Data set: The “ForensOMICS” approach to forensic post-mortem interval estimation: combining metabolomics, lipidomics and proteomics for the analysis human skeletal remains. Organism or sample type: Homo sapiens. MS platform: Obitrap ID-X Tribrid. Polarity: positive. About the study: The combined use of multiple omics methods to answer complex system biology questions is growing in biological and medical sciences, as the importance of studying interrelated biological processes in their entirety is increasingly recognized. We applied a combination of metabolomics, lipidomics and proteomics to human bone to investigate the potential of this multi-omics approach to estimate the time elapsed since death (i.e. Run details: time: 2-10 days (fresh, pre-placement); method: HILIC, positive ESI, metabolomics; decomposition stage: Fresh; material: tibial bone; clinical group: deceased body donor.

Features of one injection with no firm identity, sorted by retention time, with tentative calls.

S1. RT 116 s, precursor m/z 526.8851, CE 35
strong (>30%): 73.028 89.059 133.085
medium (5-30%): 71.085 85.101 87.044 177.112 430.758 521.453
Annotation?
Not annotated. The spectrum may be mixed.

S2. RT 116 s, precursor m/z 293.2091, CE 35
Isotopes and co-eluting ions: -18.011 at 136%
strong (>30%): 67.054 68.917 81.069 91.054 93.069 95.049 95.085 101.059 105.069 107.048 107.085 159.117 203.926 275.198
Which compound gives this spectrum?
Composition C18H29O3+; not identified further. This scan alone may not settle the call. (p = 0.92).
Peak formulas, by exact mass: 67.054 = C5H7+ | 81.069 = C6H9+ | 91.054 = C7H7+ | 93.069 = C7H9+ | 95.049 = C6H7O+ | 95.085 = C7H11+ | 101.059 = C5H9O2+ | 105.069 = C8H9+ | 107.048 = C7H7O+ | 107.085 = C8H11+ | 159.117 = C12H15+ | 275.198 = C18H27O2+ (loss of H2O)

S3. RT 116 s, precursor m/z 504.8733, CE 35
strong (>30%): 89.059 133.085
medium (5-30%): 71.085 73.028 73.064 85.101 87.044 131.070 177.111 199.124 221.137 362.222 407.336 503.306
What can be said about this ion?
No annotation. The spectrum may be mixed.

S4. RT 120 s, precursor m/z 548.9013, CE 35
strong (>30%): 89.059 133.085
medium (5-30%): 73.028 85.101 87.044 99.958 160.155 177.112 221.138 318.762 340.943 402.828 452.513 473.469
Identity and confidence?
Unassigned. The spectrum may be mixed.

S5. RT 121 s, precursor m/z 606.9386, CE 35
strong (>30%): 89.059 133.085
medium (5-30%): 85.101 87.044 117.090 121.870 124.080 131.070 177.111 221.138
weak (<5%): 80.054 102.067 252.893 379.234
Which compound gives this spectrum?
Unassigned.

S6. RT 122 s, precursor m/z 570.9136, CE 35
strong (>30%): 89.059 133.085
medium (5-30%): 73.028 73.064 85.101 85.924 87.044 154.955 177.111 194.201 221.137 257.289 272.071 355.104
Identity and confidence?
Unassigned.

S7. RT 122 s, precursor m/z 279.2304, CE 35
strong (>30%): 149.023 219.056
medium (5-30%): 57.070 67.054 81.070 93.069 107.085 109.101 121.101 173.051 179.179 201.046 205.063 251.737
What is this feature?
Composition C18H31O2+; not identified further. This scan alone may not settle the call. Some main peaks are unassigned, so the spectrum may be mixed.

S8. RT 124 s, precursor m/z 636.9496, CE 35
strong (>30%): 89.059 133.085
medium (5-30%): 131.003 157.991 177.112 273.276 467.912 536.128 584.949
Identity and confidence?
Unassigned.

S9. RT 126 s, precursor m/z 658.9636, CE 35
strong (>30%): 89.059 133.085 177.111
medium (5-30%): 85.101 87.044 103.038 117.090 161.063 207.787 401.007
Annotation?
Formula candidates: C17H18NaO22P2+ 0.13.

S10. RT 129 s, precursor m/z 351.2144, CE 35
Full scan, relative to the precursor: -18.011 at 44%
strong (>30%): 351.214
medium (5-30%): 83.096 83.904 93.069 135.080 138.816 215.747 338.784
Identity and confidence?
Tentative composition C20H31O5+. This scan alone may not settle the call.

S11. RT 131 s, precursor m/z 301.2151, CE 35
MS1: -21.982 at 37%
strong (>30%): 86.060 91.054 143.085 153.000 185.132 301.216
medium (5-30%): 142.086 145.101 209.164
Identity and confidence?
C20H29O2+; most likely C20H28O2 as [M+H]+. No structure assigned.

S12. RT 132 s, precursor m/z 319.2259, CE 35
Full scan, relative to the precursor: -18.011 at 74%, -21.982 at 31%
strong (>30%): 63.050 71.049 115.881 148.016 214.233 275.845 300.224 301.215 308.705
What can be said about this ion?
Composition C20H31O3+; not identified further. Some main peaks are unassigned, so the spectrum may be mixed.

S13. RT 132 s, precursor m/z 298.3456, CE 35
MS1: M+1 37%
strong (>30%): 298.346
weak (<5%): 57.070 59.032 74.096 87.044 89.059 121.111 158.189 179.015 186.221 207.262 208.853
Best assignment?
Composition C20H44N+; not identified further.

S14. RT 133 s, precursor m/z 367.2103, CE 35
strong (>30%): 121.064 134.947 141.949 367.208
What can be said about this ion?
Tentative composition C20H31O6+.

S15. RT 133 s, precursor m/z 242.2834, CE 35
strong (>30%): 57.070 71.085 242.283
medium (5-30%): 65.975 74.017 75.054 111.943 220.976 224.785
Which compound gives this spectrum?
Composition C16H36N+; not identified further.

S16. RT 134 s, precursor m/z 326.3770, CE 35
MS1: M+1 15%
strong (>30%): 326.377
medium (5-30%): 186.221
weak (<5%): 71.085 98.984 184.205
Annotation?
Tentatively Didecyl-dimethylammonium, CCCCCCCCCC[N+](C)(C)CCCCCCCCCC or a related isomer (C22H48N, [M]+). Class: Organonitrogen compounds. (p = 0.52).
Chance of each structure for C22H48N [M]+: Didecyl-dimethylammonium, CCCCCCCCCC[N+](C)(C)CCCCCCCCCC: 0.52 | decyl-dimethyl-(8-methylnonyl)azanium, CCCCCCCCCC[N+](C)(C)CCCCCCCC(C)C: 0.06 | other: 0.42
Peak formulas, by exact mass: 71.085 = C5H11+ | 184.205 = C12H26N+ | 186.221 = C12H28N+ | 326.377 = precursor

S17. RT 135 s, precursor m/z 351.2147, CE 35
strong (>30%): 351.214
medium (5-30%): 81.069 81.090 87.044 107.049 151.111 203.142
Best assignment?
Tentative composition C20H31O5+. (p = 0.73).
Peak formulas, by exact mass: 81.069 = C6H9+ | 87.044 = C4H7O2+ | 107.049 = C7H7O+ | 151.111 = C10H15O+ | 203.142 = C14H19O+ | 351.214 = precursor

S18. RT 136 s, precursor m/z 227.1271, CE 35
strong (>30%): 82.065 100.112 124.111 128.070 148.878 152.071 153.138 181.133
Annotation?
Tentative composition C12H19O4+. This scan alone may not settle the call. Some main peaks are unassigned, so the spectrum may be mixed.

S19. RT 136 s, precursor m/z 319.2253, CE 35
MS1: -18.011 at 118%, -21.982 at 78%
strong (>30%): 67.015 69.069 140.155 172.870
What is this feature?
Composition C20H31O3+; not identified further. This scan alone may not settle the call. Some main peaks are unassigned, so the spectrum may be mixed.

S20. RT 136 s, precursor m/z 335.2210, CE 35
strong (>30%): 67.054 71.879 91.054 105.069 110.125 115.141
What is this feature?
Tentative composition C20H31O4+. (p = 0.80).
Chance of each structure for C20H30O4 [M+H]+: Kamebanin, C=C1C(=O)C23C(O)CC4C(C)(C)CCC(O)C4(C)C2CCC1C3O: 0.20 | other: 0.80
Peak formulas, by exact mass: 67.054 = C5H7+ | 91.054 = C7H7+ | 105.069 = C8H9+

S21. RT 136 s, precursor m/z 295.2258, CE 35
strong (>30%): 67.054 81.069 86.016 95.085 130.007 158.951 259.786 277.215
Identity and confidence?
Composition C18H31O3+; not identified further. (p = 1.00).
Peak formulas, by exact mass: 67.054 = C5H7+ | 81.069 = C6H9+ | 95.085 = C7H11+ | 277.215 = C18H29O2+ (loss of H2O)

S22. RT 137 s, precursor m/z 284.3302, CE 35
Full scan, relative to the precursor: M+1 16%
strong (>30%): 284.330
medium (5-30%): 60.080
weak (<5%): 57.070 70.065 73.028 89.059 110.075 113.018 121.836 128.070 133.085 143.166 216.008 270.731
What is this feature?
Tentatively cetrimonium, CCCCCCCCCCCCCCCC[N+](C)(C)C or a related isomer (C19H42N, [M]+).

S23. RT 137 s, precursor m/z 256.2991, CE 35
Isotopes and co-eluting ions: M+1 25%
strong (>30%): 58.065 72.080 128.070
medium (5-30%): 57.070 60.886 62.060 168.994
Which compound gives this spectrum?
C17H38N+; most likely C17H38N as [M]+. No structure assigned. Class: Organonitrogen compounds. (p = 0.70).
Chance of each structure: Trimethyltetradecylammonium, CCCCCCCCCCCCCC[N+](C)(C)C as [M]+: 0.25 | N,N-dimethylpentadecan-1-amine, CCCCCCCCCCCCCCCN(C)C as [M+H]+: 0.03 | other: 0.72
Peak formulas, by exact mass: 57.070 = C4H9+ | 58.065 = C3H8N+ | 72.080 = C4H10N+

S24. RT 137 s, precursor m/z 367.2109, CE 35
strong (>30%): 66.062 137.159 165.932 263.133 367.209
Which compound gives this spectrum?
Tentative composition C20H31O6+. This scan alone may not settle the call. Some main peaks are unassigned, so the spectrum may be mixed. The spectrum may be mixed.

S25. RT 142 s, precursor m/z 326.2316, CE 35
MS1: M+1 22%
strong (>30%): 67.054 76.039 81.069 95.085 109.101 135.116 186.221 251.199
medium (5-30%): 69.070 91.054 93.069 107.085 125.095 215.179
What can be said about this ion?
Tentatively the lipid FA 16:2;O amide of glycine (C18H31NO4, [M+H]+). (p = 0.51).
Peak formulas, by exact mass: 67.054 = C5H7+ | 69.070 = C5H9+ | 76.039 = C2H6NO2+ | 81.069 = C6H9+ | 91.054 = C7H7+ | 93.069 = C7H9+ | 95.085 = C7H11+ | 107.085 = C8H11+ | 109.101 = C8H13+ | 125.095 = C8H13O+ | 135.116 = C10H15+ | 186.221 = C12H28N+ | 215.179 = C16H23+ | 251.199 = C16H27O2+ (loss of C2H5NO2)

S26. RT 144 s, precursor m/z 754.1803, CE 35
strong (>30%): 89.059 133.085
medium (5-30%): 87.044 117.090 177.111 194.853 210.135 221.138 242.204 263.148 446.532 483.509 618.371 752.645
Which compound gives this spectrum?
Unknown. The spectrum may be mixed.

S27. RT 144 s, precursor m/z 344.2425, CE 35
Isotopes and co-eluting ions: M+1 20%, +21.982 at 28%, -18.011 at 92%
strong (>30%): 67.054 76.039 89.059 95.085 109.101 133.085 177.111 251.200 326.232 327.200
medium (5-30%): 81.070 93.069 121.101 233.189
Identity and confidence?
C18H34NO5+; most likely C18H33NO5 as [M+H]+. No structure assigned. Class: Carboxylic acids and derivatives. (p = 0.86).
Chance of each structure for C18H33NO5 [M+H]+: O=C(O)CNC(=O)CCCCCCCCC(=O)CCCCCCO (in silico): 0.18 | other: 0.82
Peak formulas, by exact mass: 67.054 = C5H7+ | 76.039 = C2H6NO2+ | 81.070 = C6H9+ | 93.069 = C7H9+ | 95.085 = C7H11+ | 109.101 = C8H13+ | 121.101 = C9H13+ | 233.189 = C16H25O+ | 251.200 = C16H27O2+ (loss of C2H7NO3) | 326.232 = C18H32NO4+ (loss of H2O)

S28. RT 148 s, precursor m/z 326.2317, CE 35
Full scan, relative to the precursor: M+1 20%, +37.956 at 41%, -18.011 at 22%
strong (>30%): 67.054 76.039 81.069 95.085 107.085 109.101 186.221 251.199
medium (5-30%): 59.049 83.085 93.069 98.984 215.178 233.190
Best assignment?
Tentatively the lipid FA 16:2;O amide of glycine (C18H31NO4, [M+H]+). (p = 0.52).
Peak formulas, by exact mass: 59.049 = C3H7O+ | 67.054 = C5H7+ | 76.039 = C2H6NO2+ | 81.069 = C6H9+ | 83.085 = C6H11+ | 93.069 = C7H9+ | 95.085 = C7H11+ | 107.085 = C8H11+ | 109.101 = C8H13+ | 186.221 = C12H28N+ | 215.178 = C16H23+ | 233.190 = C16H25O+ (loss of C2H7NO3) | 251.199 = C16H27O2+ (loss of C2H5NO2)

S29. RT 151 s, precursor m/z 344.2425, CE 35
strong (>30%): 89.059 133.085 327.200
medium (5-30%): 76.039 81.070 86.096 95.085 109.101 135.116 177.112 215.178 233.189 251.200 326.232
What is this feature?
C18H34NO5+; most likely C18H33NO5 as [M+H]+. No structure assigned. (p = 0.85) The spectrum may be mixed.
Chance of each structure for C18H33NO5 [M+H]+: O=C(O)CNC(=O)CCCCCCCCC(=O)CCCCCCO (in silico): 0.18 | other: 0.82
Peak formulas, by exact mass: 76.039 = C2H6NO2+ | 81.070 = C6H9+ | 86.096 = C5H12N+ | 95.085 = C7H11+ | 109.101 = C8H13+ | 135.116 = C10H15+ | 215.178 = C16H23+ | 233.189 = C16H25O+ | 251.200 = C16H27O2+ (loss of C2H7NO3) | 326.232 = C18H32NO4+ (loss of H2O)
